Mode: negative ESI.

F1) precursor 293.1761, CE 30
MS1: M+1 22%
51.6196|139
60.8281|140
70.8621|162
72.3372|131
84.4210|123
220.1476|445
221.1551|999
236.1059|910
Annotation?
Ion C17H25O4-, likely [M-H]- of C17H26O4; structure open. Eluted at 317 s.
Ranked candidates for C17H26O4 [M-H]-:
- CC(C)(C)C1=CC(O)(CCC(=O)O)C=C(C(C)(C)C)C1=O 37%
- CCOC(=O)C1=CC(O)(C(C)(C)C)C(=O)C(C(C)(C)C)=C1 4%
- (3,5-ditert-butyl-4-hydroxyphenyl) 3-hydroxypropanoate, CC(C)(C)c1cc(OC(=O)CCO)cc(C(C)(C)C)c1O 4%
- not listed 55%

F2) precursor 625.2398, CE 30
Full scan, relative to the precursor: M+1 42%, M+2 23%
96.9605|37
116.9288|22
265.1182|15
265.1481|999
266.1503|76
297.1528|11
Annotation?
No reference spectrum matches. Ranked ion formulas (unconfirmed): C24H41N4O13S- 0.11. Eluted at 321 s.

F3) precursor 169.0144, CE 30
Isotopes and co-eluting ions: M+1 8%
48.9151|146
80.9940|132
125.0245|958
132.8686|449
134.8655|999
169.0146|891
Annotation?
[M-H]- of C7H6O5; best candidate, uncertain: Gallic acid, O=C(O)c1cc(O)c(O)c(O)c1. Eluted at 320 s.

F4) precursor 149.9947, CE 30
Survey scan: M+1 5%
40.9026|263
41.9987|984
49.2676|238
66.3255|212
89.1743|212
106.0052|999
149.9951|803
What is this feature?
Ion C5N3O3-, likely [M-H]- of C5HN3O3; structure open. Eluted at 324 s.

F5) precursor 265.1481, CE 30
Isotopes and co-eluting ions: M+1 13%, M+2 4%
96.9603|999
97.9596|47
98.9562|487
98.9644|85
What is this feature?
[M-H]- of C12H26O4S; a weak lead is Dodecyl sulfate, CCCCCCCCCCCCOS(=O)(=O)O or something close to it. Eluted at 320 s.
Ranked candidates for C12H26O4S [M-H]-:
- Dodecyl sulfate, CCCCCCCCCCCCOS(=O)(=O)O 66%
- not listed 34%

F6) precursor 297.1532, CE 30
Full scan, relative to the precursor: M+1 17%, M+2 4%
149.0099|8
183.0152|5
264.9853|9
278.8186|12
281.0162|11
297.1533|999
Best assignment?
Ion formula probably C16H25O3S-. A better scan would help confirm this. Eluted at 324 s.

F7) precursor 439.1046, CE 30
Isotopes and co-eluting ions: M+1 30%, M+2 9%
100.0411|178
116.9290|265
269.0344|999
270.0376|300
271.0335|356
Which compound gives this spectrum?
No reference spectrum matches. No formula scored well. Eluted at 323 s.

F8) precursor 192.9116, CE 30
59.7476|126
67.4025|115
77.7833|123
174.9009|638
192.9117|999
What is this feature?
Likely inorganic or metal-containing ion. A better scan would help confirm this. Eluted at 323 s.

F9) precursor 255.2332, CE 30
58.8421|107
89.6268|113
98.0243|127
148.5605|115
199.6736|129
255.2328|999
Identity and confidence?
Ion formula probably C16H31O2-. A better scan would help confirm this. The spectrum may be mixed. Eluted at 315 s.

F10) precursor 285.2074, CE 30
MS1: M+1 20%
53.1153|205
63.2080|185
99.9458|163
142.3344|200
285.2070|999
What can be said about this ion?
Composition C16H29O4-; not identified further. A better scan would help confirm this. Eluted at 314 s.

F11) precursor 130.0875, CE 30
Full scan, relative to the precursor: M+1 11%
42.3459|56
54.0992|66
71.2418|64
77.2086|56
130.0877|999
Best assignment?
Composition C6H12NO2-; not identified further. A better scan would help confirm this. Eluted at 314 s.

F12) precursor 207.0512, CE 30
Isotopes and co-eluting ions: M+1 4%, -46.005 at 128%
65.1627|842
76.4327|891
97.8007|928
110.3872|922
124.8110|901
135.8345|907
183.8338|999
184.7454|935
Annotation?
Composition C7H11O7-; not identified further. A better scan would help confirm this. Much of the strong signal is not assigned to this ion. Eluted at 316 s.

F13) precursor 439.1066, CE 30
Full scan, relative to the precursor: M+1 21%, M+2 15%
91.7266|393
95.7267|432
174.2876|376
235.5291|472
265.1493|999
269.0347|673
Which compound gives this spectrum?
Ion formula probably C23H20ClN2O5-. A better scan would help confirm this. Much of the strong signal is not assigned to this ion. Eluted at 321 s.

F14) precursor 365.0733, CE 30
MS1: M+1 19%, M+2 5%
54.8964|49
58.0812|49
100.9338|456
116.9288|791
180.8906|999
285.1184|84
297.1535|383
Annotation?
Likely inorganic or metal-containing ion. Eluted at 320 s.

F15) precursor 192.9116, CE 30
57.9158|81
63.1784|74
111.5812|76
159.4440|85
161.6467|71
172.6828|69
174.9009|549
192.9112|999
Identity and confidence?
Likely inorganic or metal-containing ion. A better scan would help confirm this. Eluted at 319 s.

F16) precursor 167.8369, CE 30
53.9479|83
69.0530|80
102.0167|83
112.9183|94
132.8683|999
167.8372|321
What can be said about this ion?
Likely inorganic or metal-containing ion. Eluted at 321 s.

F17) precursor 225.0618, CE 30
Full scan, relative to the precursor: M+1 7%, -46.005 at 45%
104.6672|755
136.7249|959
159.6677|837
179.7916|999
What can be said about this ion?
Composition C7H13O8-; not identified further. A better scan would help confirm this. Much of the strong signal is not assigned to this ion. Eluted at 316 s.

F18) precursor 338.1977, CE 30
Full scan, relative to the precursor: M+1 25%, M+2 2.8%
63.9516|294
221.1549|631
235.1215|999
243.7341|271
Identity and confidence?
Ion formula probably C18H28NO5-. Eluted at 320 s.

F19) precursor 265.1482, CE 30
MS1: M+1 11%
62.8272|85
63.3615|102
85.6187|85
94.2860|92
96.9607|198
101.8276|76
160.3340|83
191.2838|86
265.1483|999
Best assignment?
Composition C12H25O4S-; not identified further. A better scan would help confirm this. Eluted at 324 s.

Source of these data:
Organism: Chryseobacterium timonianum
MS platform: Thermo Orbitrap Exploris 120
Group: psychrophile
Treatment: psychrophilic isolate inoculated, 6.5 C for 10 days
Material: sterilized milk culture
Method: negative ion mode
Strain: isolate G5
This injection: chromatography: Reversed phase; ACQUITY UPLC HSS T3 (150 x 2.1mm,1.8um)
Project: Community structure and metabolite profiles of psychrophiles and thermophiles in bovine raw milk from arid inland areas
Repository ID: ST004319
